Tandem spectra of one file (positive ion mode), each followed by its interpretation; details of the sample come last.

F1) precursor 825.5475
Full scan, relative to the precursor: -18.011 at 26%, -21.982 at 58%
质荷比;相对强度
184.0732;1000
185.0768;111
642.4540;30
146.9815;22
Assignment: Ion formula C45H79NO10P+; adduct and structure open. What was isolated is the M+1 isotope of that ion. Estimated probability 0.93. RT 365 s. Energy setting: 30.

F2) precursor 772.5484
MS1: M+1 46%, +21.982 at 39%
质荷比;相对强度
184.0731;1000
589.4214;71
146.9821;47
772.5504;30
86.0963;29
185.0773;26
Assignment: Likely the lipid PC 34:3;O (C42H78NO9P, [M+H]+). Estimated probability 0.85. RT 365 s. Energy setting: 30.

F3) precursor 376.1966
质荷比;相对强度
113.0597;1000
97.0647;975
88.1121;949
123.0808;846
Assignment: Tentative composition C17H30NO8+. This scan alone may not settle the call. Estimated probability 0.84. The spectrum may be mixed. RT 365 s. Energy setting: 30.

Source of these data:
Sample origin: Caenorhabditis elegans
Mass spectrometer: Thermo Orbitrap ID-X Tribrid
Time: day 1 adult
Genotype: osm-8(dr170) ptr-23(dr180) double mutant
Method: positive mode lipidomics, C18
Medium: NGM plates with OP50, 51 mM NaCl
Material: whole worms (day 1 adults)
Sample metadata: sample source: C.Elegans tissue
Study: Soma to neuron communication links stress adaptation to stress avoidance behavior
